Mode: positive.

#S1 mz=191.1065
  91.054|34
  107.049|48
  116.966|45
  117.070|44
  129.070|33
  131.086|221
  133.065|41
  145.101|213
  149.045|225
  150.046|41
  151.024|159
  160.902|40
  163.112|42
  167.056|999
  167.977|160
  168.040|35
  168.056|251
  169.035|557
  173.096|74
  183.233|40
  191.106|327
Ion formula C12H15O2+; adduct and structure open. Some main peaks are unassigned, so the spectrum may be mixed. It comes off at 175 s.

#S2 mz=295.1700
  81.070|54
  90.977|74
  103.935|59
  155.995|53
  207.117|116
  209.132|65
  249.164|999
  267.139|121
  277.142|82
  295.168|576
Tentative composition C20H23O2+. This scan alone may not settle the call. Confidence 0.84. It comes off at 175 s.
Fragment ions: 81.070: C6H9+ | 207.117: C16H15+ loss of C4H8O2 | 209.132: C16H17+ loss of C4H6O2 | 249.164: C19H21+ loss of CH2O2 | 267.139: C18H19O2+ loss of C2H4 | 295.168: C20H23O2+ precursor

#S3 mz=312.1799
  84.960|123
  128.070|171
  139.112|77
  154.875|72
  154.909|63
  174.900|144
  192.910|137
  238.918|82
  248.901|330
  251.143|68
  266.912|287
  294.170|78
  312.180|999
Ion formula C16H26NO5+; adduct and structure open. This scan alone may not settle the call. It comes off at 194 s.

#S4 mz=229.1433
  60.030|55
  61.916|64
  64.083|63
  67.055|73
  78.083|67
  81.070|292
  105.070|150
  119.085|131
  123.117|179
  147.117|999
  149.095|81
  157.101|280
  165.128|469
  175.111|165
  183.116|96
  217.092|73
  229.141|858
Neutral losses: 3 H2O to 175.111, CH2O2 + H2O to 165.128. Candidate ion formulas, none certain: C12H21O4+, score 0.89. Top candidate: [M+H]+ of C12H20O4. Assuming C12H21O4+: main product ions: 175.111 C12H15O+, 165.128 C11H17O+, 157.101 C12H13+, 149.095 C10H13O+, 147.117 C11H15+, 123.117 C9H15+, 119.085 C9H11+, 105.070 C8H9+, 81.070 C6H9+, 67.055 C5H7+. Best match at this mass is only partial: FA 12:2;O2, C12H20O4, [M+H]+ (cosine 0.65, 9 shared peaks). It comes off at 243 s.

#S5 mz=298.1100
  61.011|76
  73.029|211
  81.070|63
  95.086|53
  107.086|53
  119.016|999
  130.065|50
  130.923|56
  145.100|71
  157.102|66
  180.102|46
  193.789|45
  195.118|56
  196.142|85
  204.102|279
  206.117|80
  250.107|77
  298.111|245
Candidate ion formulas, none certain: C14H20NO4S+, score 0.54. Top candidate: [M+H]+ of C14H19NO4S. Assuming C14H20NO4S+: main product ions: 250.107 C13H16NO4+, 206.117 C12H16NO2+, 204.102 C12H14NO2+, 180.102 C10H14NO2+, 157.102 C12H13+, 145.100 C11H13+, 130.065 C9H8N+, 119.016 C4H7O2S+, 107.086 C8H11+, 95.086 C7H11+, 81.070 C6H9+, 73.029 C3H5O2+, 61.011 C2H5S+. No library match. It comes off at 286 s.

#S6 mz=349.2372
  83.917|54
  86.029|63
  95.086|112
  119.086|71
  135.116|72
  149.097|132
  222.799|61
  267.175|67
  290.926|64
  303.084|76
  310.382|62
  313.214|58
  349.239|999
Ion C21H33O4+, likely [M+H]+ of C21H32O4; structure open. Confidence 0.78. It comes off at 298 s.
Ranked candidates: Cortolone, CC12CCC(O)CC1CCC1C2C(=O)CC2(C)C1CCC2(O)C(O)CO as [M+H-H2O]+, p=0.10 | Rhabdastin b, COC(=O)C(C)=C1C(=O)CC2C1(C)CCC1C(C)(C)C(O)CCC21C as [M+H]+, p=0.06 | CCC1(O)CC(O)C2C3CCC4CC(=O)C=C(O)C4(C)C3CCC21C as [M+H]+, p=0.04 | something else, p=0.80
Fragment ions: 95.086: C7H11+ | 119.086: C9H11+ | 135.116: C10H15+ | 149.097: C10H13O+ | 267.175: C19H23O+ loss of C2H10O3 | 349.239: C21H33O4+ precursor

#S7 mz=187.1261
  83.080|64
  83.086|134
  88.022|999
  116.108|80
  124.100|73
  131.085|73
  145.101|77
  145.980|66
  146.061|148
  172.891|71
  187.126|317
Tentative composition C9H19N2S+. Confidence 0.81. It comes off at 394 s.
Ranked candidates for C9H18N2S [M+H]+: 3-cyclohexyl-1,1-dimethylthiourea, CN(C)C(=S)NC1CCCCC1, p=0.32 | something else, p=0.68
Fragment ions: 83.086: C6H11+ | 88.022: C3H6NS+ loss of C6H13N | 187.126: C9H19N2S+ precursor

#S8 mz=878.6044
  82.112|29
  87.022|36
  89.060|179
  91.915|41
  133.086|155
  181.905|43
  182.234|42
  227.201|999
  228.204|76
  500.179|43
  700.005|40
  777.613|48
Small ions: 133.086 C6H13O3+, 89.060 C4H9O2+. No formula scored well. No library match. It comes off at 397 s.

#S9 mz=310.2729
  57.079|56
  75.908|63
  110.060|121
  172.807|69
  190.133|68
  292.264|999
Tentative composition C19H36NO2+. Confidence 0.82. It comes off at 420 s.
Fragment ions: 110.060: C6H8NO+ | 292.264: C19H34NO+ loss of H2O

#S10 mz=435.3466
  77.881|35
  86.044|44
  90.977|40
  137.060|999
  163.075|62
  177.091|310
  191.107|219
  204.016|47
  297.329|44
Ion C27H47O4+, likely [M+H]+ of C27H46O4; structure open. Confidence 0.72. It comes off at 431 s.
Ranked candidates for C27H46O4 [M+H]+: [16]-Gingerol, CCCCCCCCCCCCCCCC(O)CC(=O)CCc1ccc(O)c(OC)c1, p=0.35 | Cc1cc(O)cc2c1OC(C)(CCCC(C)CCCC(C)CCCC(CO)CO)CC2, p=0.05 | something else, p=0.60
Fragment ions: 137.060: C8H9O2+ | 163.075: C10H11O2+ | 177.091: C11H13O2+ | 191.107: C12H15O2+

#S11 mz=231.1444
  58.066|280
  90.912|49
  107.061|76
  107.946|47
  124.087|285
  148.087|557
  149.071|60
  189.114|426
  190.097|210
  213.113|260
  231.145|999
Small ions: 124.087 C6H10N3+, 58.066 C3H8N+. No formula scored well. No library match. It comes off at 711 s.

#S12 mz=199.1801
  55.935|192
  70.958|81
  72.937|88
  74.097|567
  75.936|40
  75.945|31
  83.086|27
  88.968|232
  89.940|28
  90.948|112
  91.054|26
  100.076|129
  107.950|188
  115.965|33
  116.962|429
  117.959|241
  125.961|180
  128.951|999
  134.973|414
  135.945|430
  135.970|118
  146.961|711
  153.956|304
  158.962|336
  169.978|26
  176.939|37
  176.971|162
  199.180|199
Likely inorganic or metal-containing ion. Confidence 0.80. It comes off at 728 s.

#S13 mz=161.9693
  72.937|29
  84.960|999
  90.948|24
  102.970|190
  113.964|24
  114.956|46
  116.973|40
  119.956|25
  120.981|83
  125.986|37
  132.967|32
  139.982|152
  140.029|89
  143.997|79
Likely inorganic or metal-containing ion. Confidence 0.80. It comes off at 744 s.

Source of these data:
Source: Rattus norvegicus
Acquired on: Q Exactive
Preparation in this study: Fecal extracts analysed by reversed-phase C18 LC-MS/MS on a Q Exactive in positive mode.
Treatment: prebiotic diet
Setting: chronic disruption of rhythms
Material: feces
Project: ONR Primary - Rat - fecal
MassIVE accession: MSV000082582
